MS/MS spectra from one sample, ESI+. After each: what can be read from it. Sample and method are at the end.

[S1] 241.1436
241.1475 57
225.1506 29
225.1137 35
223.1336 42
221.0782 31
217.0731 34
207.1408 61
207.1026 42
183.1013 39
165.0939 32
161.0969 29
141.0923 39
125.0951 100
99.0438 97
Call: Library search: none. No confident formula. Precursor loses H2O to 223.1336. By mass alone: 141.0923 C8H13O2+. Observed at 172 s.

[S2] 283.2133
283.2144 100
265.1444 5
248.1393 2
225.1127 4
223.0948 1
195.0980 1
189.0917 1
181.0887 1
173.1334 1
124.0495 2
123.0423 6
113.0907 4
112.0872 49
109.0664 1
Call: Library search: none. Formula candidates: C14H27N4O2+ 0.73; C12H32N2O3P+ 0.09. If right, neutral C14H26N4O2, [M+H]+. Observed at 175 s.

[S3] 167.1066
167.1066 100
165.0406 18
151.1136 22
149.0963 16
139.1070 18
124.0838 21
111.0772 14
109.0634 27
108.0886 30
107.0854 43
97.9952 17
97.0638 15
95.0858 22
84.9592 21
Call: Main product ions: 149.0963 C10H13O+, 109.0634 C7H9O+, 107.0854 C8H11+, 97.0638 C6H9O+, 95.0858 C7H11+. C10H15O2+; most likely C10H14O2 as [M+H]+. No structure assigned. Observed at 168 s.

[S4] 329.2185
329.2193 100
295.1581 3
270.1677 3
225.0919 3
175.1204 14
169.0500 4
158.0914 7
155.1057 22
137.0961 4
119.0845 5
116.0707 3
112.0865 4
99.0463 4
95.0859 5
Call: Fragment formulas: 158.0914 C6H12N3O2+, 155.1057 C9H15O2+. Tentative composition C15H29N4O4+. Likely class: Carboxylic acids and derivatives. Estimated probability 0.83. Observed at 176 s.
Structure candidates for C15H28N4O4 [M+H]+, most likely first: CC(=O)CCCCCCC(=O)NC(CCCN=C(N)N)C(=O)O (13%); CCCC(=O)CCCCC(=O)NC(CCCNC(=N)N)C(=O)O (in silico) (3%); N=C(N)NCCCC(NC(=O)CCCCCCCC=O)C(=O)O (in silico) (3%); none of these (81%)

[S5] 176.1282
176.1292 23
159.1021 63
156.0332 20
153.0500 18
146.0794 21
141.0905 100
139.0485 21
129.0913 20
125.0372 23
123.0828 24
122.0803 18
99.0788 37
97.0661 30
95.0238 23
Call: Fragment formulas: 159.1021 C8H15O3+, 141.0905 C8H13O2+, 129.0913 C7H13O2+, 122.0803 C4H12NO3+, 97.0661 C6H9O+. The ion is C8H18NO3+. Some main peaks are unassigned, so the spectrum may be mixed. Observed at 113 s.

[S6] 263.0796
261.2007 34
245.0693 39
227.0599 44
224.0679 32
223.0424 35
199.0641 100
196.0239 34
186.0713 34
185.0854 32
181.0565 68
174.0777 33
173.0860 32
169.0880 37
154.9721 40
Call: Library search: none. No confident formula. Precursor loses H2O to 245.0693, 2 H2O to 227.0599, CH2O2 + H2O to 199.0641. Observed at 98 s.

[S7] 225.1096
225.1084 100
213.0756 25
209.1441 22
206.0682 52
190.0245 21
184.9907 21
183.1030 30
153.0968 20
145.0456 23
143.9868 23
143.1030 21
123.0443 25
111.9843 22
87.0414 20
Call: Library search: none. No confident formula. Observed at 93 s.

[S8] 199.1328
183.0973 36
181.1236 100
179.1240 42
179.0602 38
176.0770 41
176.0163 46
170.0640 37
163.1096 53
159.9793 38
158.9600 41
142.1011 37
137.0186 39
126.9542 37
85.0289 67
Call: Tentative composition C11H19O3+. Some main peaks are unassigned, so the spectrum may be mixed. Observed at 228 s.

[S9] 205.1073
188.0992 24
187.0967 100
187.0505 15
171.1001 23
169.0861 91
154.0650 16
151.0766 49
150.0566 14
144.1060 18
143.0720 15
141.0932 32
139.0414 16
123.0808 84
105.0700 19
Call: Assigned ions: 187.0967 C9H15O4+, 169.0861 C9H13O3+, 123.0808 C8H11O+. Tentative composition C9H17O5+. Observed at 140 s.

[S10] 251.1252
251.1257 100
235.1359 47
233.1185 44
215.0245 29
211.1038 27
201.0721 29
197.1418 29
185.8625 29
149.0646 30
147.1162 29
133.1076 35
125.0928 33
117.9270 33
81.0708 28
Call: Tentative composition C12H20NaO4+. This ion alone may not settle the call. Some main peaks are unassigned, so the spectrum may be mixed. Observed at 180 s.

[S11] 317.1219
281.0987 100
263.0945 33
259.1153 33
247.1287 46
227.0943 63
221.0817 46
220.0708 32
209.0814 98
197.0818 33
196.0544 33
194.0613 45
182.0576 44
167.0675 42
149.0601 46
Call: The ion is C14H21O8+. A better scan would help confirm this. Some main peaks are unassigned, so the spectrum may be mixed. Observed at 134 s.

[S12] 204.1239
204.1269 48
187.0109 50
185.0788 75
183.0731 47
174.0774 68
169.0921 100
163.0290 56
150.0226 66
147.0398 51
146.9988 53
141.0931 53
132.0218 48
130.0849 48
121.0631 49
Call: Tentative composition C9H18NO4+. A better scan would help confirm this. Some main peaks are unassigned, so the spectrum may be mixed. Observed at 74 s.

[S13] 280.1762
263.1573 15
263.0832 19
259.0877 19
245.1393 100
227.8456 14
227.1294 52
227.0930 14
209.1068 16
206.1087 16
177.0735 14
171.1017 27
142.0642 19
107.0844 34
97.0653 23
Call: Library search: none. Formula candidates: C12H26NO6+ 0.35. Precursor loses H2O + NH3 to 245.1393. Observed at 186 s.

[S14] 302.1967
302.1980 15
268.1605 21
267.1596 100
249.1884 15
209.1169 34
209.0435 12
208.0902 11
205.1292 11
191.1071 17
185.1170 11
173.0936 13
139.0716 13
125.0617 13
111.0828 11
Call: Main product ions: 267.1596 C15H23O4+, 209.1169 C12H17O3+, 191.1071 C12H15O2+. Tentative composition C15H28NO5+. Estimated probability 0.85. Observed at 194 s.

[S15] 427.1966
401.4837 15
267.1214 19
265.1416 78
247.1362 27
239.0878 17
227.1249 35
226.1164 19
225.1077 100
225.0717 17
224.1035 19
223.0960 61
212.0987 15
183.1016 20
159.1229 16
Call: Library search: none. No confident formula. Precursor loses C6H10O5 to 265.1416. By mass alone: 159.1229 C6H15N4O+. Observed at 123 s.

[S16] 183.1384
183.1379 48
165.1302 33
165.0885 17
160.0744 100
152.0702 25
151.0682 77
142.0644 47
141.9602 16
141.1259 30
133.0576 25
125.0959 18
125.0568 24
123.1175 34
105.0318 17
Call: Tentative composition C11H19O2+. Some main peaks are unassigned, so the spectrum may be mixed. Observed at 183 s.

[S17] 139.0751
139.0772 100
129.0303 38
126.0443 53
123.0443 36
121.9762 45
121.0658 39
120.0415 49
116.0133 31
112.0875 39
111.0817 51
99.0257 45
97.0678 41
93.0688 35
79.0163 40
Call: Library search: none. No confident formula. Precursor loses CH2O2 to 93.0688. By mass alone: 111.0817 C7H11O+. Observed at 122 s.

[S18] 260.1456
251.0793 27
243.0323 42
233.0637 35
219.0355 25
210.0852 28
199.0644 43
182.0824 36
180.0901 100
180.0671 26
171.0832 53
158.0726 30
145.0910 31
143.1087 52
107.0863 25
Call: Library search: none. No confident formula. By mass alone: 107.0863 C8H11+. Observed at 81 s.

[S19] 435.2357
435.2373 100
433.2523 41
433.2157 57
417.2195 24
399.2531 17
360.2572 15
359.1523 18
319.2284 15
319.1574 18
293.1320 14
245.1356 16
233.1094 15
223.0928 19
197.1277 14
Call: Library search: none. No confident formula. Observed at 239 s.

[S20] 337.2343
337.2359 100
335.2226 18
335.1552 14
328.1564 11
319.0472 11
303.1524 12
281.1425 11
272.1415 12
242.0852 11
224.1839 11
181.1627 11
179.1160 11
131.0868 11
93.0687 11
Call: Tentative composition C18H34NaO4+. This ion alone may not settle the call. Observed at 303 s.

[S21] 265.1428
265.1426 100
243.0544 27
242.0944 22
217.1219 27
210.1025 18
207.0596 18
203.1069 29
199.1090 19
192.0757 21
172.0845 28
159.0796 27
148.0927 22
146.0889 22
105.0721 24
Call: Assigned ions: 203.1069 C13H15O2+, 159.0796 C11H11O+. Tentative composition C15H21O4+. Some main peaks are unassigned, so the spectrum may be mixed. Observed at 125 s.

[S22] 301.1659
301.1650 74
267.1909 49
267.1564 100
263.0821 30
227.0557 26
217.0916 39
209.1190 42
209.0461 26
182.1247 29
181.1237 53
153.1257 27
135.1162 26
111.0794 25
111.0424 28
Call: Tentative composition C15H25O6+. This ion alone may not settle the call. Some main peaks are unassigned, so the spectrum may be mixed. Observed at 197 s.

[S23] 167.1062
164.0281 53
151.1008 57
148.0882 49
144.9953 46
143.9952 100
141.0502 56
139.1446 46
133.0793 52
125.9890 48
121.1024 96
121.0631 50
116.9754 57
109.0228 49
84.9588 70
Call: Tentative composition C10H15O2+. Some main peaks are unassigned, so the spectrum may be mixed. Observed at 108 s.

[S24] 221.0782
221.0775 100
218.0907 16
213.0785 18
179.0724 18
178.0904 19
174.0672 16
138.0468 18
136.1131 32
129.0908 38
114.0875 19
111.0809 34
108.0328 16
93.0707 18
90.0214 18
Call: Tentative composition C10H14NaO4+. This ion alone may not settle the call. Some main peaks are unassigned, so the spectrum may be mixed. Observed at 141 s.

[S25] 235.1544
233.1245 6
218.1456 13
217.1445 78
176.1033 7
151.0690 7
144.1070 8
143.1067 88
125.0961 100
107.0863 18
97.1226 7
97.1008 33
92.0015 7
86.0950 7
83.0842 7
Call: Assigned ions: 143.1067 C8H15O2+, 125.0961 C8H13O+. A weak lead: MG 8:0;O, C11H22O5, [M+H]+. Estimated probability 0.76. Observed at 165 s.

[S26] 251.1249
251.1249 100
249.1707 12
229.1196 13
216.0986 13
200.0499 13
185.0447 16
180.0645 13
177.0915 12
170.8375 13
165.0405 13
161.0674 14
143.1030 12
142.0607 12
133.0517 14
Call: Tentative composition C12H20NaO4+. This ion alone may not settle the call. Some main peaks are unassigned, so the spectrum may be mixed. Observed at 133 s.

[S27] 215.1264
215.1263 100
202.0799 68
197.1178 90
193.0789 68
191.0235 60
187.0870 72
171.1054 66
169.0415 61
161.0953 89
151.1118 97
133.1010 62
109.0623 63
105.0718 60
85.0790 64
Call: Tentative composition C11H19O4+. A better scan would help confirm this. Some main peaks are unassigned, so the spectrum may be mixed. Observed at 189 s.

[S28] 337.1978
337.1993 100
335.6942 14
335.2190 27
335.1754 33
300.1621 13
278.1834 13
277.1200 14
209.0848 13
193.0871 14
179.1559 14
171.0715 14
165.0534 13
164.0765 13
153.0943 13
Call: Tentative composition C17H30NaO5+. This ion alone may not settle the call. Some main peaks are unassigned, so the spectrum may be mixed. Observed at 290 s.

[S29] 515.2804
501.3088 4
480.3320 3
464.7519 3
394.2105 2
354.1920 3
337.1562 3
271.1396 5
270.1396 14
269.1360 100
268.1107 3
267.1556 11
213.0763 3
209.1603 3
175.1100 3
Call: [2M+Na]+ of C12H22O5; best candidate, uncertain: dibutyl (s)-malate, CCCCOC(=O)CC(O)C(=O)OCCCC. This ion alone may not settle the call. Estimated probability 0.55. Observed at 296 s.

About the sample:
Species: Homo sapiens
Mass spectrometer: maXis (Bruker Daltonics maXis series)
Preparation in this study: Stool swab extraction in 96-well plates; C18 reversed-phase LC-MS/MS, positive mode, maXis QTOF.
Sample metadata: material: human stool
Study: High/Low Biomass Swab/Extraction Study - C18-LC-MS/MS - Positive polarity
